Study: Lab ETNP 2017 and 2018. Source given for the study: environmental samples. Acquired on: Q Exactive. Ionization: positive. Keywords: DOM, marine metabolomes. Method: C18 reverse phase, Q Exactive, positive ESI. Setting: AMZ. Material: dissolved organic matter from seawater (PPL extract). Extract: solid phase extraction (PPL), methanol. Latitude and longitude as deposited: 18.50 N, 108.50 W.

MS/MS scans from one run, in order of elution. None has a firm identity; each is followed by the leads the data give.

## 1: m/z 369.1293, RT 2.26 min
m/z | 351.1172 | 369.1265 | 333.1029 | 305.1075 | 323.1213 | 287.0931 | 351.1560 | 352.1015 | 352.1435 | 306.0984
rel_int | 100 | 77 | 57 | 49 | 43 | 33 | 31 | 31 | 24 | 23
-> Formula: undetermined. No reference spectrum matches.

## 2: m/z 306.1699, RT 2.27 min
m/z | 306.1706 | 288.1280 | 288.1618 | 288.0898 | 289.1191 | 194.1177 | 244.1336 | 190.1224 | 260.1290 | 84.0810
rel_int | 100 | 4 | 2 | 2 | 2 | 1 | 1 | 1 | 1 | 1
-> Best ion formula, uncertain: C17H24NO4+.

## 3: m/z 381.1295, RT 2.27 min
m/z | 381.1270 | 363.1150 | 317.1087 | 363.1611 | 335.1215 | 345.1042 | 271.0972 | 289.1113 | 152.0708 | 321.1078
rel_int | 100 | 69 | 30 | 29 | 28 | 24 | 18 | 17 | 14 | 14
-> Mass differences fit C2H4O2 to 321.1078. By mass alone: 152.0708 C8H10NO2+. Formula: undetermined. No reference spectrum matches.

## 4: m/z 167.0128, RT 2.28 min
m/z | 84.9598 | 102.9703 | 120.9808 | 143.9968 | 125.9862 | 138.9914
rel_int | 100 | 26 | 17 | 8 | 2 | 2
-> Reads as inorganic or metal-containing ion. Confidence 0.80.

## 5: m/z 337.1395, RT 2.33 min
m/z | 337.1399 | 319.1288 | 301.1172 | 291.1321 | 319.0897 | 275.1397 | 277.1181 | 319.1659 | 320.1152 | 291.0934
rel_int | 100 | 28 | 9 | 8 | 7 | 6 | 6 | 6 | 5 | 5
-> Best ion formula, uncertain: C16H21N2O6+. Confidence 0.85.
Fragment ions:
- 337.1399 = C16H21N2O6+ precursor
- 319.1288 = C16H19N2O5+ loss of H2O
- 277.1181 = C14H17N2O4+ loss of C2H4O2
- 275.1397 = C15H19N2O3+ loss of CH2O3

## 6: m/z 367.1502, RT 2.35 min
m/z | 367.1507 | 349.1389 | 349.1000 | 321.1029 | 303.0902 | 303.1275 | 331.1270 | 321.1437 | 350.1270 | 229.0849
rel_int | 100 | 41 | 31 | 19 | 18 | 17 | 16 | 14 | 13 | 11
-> C17H23N2O7+; most likely C17H22N2O7 as [M+H]+. No structure assigned. This scan alone may not settle the call. Confidence 0.72.
Fragment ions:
- 367.1507 = C17H23N2O7+ precursor
- 349.1389 = C17H21N2O6+ loss of H2O

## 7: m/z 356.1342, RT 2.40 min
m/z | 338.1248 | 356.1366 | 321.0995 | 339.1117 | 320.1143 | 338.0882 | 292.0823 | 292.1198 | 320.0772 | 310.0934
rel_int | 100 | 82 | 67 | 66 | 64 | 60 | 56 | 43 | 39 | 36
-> Best ion formula, uncertain: C16H22NO8+.

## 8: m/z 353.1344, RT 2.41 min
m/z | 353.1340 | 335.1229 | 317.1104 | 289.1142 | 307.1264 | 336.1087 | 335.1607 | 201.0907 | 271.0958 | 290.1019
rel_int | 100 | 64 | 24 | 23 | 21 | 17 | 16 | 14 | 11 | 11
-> Best ion formula, uncertain: C16H21N2O7+.

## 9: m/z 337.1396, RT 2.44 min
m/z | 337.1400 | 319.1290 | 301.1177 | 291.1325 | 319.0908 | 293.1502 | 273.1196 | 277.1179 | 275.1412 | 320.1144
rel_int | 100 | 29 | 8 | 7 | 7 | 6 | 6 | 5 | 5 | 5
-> Best ion formula, uncertain: C16H21N2O6+. Confidence 0.85.
Fragment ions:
- 337.1400 = C16H21N2O6+ precursor
- 319.1290 = C16H19N2O5+ loss of H2O
- 301.1177 = C16H17N2O4+ loss of 2 H2O
- 293.1502 = C15H21N2O4+ loss of CO2
- 277.1179 = C14H17N2O4+ loss of C2H4O2

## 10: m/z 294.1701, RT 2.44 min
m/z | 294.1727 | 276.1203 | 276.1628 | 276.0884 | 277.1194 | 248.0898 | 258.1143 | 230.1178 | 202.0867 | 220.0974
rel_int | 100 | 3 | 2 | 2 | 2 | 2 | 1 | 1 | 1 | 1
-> Formula: undetermined. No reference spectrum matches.

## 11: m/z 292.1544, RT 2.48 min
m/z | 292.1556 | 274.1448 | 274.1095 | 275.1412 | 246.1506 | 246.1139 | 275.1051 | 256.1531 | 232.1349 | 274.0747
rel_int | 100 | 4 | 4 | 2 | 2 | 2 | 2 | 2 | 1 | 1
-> C16H22NO4+; most likely C16H21NO4 as [M+H]+. No structure assigned. Confidence 0.76.
Ranked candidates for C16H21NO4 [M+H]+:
- 0.10 4-cyano-4-(3,4-dimethoxyphenyl)-5-methylhexanoic acid, COc1ccc(C(C#N)(CCC(=O)O)C(C)C)cc1OC
- 0.03 Cc1c(C)c(N2CCCCC2)c(C(=O)O)c(C)c1C(=O)O
- 0.87 not listed
Fragment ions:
- 292.1556 = C16H22NO4+ precursor
- 274.1448 = C16H20NO3+ loss of H2O

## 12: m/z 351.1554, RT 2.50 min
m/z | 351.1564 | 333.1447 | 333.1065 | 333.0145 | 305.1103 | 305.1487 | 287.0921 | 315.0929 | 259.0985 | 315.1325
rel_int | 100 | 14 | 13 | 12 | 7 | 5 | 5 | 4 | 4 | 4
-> The ion is C17H23N2O6+. This scan alone may not settle the call. Confidence 0.93.
Fragment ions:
- 351.1564 = C17H23N2O6+ precursor
- 333.1447 = C17H21N2O5+ loss of H2O
- 287.0921 = C16H15O5+ loss of CH8N2O

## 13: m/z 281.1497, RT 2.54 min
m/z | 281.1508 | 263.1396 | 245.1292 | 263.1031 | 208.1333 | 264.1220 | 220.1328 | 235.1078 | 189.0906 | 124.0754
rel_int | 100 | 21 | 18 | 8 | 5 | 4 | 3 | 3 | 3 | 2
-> Best ion formula, uncertain: C14H21N2O4+. Confidence 0.89.
Fragment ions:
- 281.1508 = C14H21N2O4+ precursor
- 263.1396 = C14H19N2O3+ loss of H2O
- 245.1292 = C14H17N2O2+ loss of 2 H2O
- 235.1078 = C12H15N2O3+ loss of C2H6O
- 220.1328 = C13H18NO2+ loss of CH3NO2
- 208.1333 = C12H18NO2+ loss of C2H3NO2
- 189.0906 = C12H13O2+ loss of C2H8N2O2
- 124.0754 = C7H10NO+

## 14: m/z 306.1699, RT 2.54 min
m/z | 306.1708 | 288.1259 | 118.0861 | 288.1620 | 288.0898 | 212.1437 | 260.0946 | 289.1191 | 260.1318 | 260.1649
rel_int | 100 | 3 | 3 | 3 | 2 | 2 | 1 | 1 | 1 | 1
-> Best ion formula, uncertain: C17H24NO4+.

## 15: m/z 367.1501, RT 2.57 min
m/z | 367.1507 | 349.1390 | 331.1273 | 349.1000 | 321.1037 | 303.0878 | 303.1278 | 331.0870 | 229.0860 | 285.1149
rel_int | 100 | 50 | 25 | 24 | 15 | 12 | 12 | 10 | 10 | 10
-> The ion is C17H23N2O7+. This scan alone may not settle the call. Confidence 0.92.
Fragment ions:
- 367.1507 = C17H23N2O7+ precursor
- 349.1390 = C17H21N2O6+ loss of H2O
- 229.0860 = C14H13O3+

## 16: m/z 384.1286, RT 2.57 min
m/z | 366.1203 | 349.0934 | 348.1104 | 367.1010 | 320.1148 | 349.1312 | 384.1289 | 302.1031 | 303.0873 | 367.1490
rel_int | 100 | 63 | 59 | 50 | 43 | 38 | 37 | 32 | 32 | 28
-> Best ion formula, uncertain: C17H22NO9+.

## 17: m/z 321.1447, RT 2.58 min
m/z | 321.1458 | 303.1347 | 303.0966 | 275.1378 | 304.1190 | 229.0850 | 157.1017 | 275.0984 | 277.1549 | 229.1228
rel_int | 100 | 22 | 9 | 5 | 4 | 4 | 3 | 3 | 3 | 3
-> C16H21N2O5+; most likely C16H20N2O5 as [M+H]+. No structure assigned. This scan alone may not settle the call. Confidence 0.71.
Fragment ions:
- 321.1458 = C16H21N2O5+ precursor
- 304.1190 = C16H18NO5+ loss of NH3
- 303.1347 = C16H19N2O4+ loss of H2O
- 277.1549 = C15H21N2O3+ loss of CO2
- 229.1228 = C15H17O2+ loss of CH4N2O3
- 157.1017 = C12H13+

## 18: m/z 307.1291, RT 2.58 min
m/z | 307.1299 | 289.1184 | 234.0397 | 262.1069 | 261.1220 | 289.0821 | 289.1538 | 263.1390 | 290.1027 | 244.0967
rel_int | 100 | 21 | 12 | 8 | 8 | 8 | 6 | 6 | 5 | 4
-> The ion is C15H19N2O5+. This scan alone may not settle the call. Confidence 0.93.
Fragment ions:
- 307.1299 = C15H19N2O5+ precursor
- 290.1027 = C15H16NO5+ loss of NH3
- 289.1184 = C15H17N2O4+ loss of H2O
- 263.1390 = C14H19N2O3+ loss of CO2
- 262.1069 = C14H16NO4+ loss of CH3NO
- 244.0967 = C14H14NO3+ loss of CH5NO2
- 234.0397 = C11H8NO5+ loss of C4H11N

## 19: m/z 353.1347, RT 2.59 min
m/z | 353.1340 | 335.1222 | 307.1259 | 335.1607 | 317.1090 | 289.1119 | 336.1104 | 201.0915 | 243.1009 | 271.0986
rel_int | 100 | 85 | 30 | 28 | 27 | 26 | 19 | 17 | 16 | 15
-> Best ion formula, uncertain: C16H21N2O7+. This scan alone may not settle the call.

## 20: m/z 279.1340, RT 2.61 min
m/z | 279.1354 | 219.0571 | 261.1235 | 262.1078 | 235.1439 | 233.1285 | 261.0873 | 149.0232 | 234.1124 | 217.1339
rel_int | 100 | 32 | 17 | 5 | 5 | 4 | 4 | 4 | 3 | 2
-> The ion is C14H19N2O4+. This scan alone may not settle the call.

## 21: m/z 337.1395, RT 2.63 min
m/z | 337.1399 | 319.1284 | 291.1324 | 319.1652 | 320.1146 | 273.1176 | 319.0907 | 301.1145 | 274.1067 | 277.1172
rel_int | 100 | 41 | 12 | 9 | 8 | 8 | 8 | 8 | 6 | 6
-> Best ion formula, uncertain: C16H21N2O6+. Confidence 0.85.
Fragment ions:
- 337.1399 = C16H21N2O6+ precursor
- 319.1284 = C16H19N2O5+ loss of H2O
- 274.1067 = C15H16NO4+ loss of CH5NO2

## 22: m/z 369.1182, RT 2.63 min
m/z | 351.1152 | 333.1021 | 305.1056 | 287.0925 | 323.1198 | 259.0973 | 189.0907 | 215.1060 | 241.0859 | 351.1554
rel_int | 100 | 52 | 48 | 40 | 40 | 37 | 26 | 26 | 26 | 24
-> Best ion formula, uncertain: C17H21O9+.

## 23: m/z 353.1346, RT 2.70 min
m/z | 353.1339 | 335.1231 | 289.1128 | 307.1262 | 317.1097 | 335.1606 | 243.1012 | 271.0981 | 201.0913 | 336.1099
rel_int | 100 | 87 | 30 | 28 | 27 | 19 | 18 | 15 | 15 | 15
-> Best ion formula, uncertain: C16H21N2O7+. Confidence 0.53.
Fragment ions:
- 353.1339 = C16H21N2O7+ precursor
- 335.1231 = C16H19N2O6+ loss of H2O
- 243.1012 = C15H15O3+
- 201.0913 = C13H13O2+

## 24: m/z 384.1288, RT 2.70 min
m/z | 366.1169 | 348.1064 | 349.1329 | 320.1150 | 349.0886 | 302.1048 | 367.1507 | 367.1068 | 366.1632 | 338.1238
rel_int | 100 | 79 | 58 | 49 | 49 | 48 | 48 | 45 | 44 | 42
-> Best ion formula, uncertain: C17H22NO9+.

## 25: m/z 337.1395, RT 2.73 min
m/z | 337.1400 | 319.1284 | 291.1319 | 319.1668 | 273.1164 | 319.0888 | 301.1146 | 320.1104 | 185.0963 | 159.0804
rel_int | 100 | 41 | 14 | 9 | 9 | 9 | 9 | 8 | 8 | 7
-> Best ion formula, uncertain: C16H21N2O6+. Confidence 0.90.
Fragment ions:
- 337.1400 = C16H21N2O6+ precursor
- 319.1284 = C16H19N2O5+ loss of H2O
- 185.0963 = C13H13O+
- 159.0804 = C11H11O+

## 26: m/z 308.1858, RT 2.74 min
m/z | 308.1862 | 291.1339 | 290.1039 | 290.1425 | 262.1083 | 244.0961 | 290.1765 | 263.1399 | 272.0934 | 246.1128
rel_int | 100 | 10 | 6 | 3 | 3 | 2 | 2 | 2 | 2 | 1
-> Best ion formula, uncertain: C17H26NO4+. This scan alone may not settle the call.

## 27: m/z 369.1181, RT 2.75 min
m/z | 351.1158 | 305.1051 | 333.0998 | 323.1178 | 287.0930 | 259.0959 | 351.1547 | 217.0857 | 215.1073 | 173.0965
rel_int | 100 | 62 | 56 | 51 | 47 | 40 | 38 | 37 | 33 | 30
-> Formula: undetermined. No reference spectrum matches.

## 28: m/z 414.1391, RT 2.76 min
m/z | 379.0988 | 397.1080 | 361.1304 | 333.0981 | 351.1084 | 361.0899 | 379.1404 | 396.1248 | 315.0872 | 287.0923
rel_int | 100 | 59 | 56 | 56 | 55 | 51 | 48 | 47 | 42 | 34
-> C18H24NO10+; most likely C18H20O10 as [M+NH4]+. No structure assigned. Confidence 0.88.
Fragment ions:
- 351.1084 = C17H19O8+ loss of CH5NO2
- 333.0981 = C17H17O7+ loss of CH7NO3
- 315.0872 = C17H15O6+ loss of CH9NO4
- 287.0923 = C16H15O5+

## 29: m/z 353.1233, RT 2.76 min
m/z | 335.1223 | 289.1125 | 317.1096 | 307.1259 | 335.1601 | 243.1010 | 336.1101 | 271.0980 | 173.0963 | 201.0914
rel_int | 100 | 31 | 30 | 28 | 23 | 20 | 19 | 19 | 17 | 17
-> Best ion formula, uncertain: C17H21O8+.

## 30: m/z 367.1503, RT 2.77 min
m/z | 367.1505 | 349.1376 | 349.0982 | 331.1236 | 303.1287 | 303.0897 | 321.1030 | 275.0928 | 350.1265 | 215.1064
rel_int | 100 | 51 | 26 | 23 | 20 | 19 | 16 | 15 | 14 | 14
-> Best ion formula, uncertain: C17H23N2O7+. This scan alone may not settle the call.

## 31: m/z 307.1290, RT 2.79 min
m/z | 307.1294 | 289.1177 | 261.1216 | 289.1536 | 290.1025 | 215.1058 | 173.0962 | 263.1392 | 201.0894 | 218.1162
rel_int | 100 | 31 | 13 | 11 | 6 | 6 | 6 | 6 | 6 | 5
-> Best ion formula, uncertain: C15H19N2O5+. Confidence 0.85.
Fragment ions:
- 307.1294 = C15H19N2O5+ precursor
- 290.1025 = C15H16NO5+ loss of NH3
- 289.1177 = C15H17N2O4+ loss of H2O
- 263.1392 = C14H19N2O3+ loss of CO2
- 173.0962 = C12H13O+

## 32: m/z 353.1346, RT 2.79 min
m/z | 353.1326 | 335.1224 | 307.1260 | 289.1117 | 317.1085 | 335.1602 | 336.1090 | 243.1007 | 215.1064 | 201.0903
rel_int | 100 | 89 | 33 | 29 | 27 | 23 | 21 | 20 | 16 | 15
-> Best ion formula, uncertain: C16H21N2O7+.

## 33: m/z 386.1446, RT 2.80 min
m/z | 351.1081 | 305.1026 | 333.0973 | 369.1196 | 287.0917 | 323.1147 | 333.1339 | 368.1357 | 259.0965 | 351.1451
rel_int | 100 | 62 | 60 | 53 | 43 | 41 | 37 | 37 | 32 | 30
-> Mass differences fit H2O + NH3 to 351.1081. Ranked ion formulas (unconfirmed): C17H24NO9+ 0.87. Assuming C17H24NO9+: fragment formulas: 351.1081 C17H19O8+, 333.0973 C17H17O7+, 305.1026 C16H17O6+, 287.0917 C16H15O5+, 259.0965 C15H15O4+. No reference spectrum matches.

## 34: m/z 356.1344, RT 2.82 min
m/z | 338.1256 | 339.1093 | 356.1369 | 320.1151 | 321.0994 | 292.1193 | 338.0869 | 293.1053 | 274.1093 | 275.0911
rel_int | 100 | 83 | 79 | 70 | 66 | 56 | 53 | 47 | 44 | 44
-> The ion is C16H22NO8+. This scan alone may not settle the call.
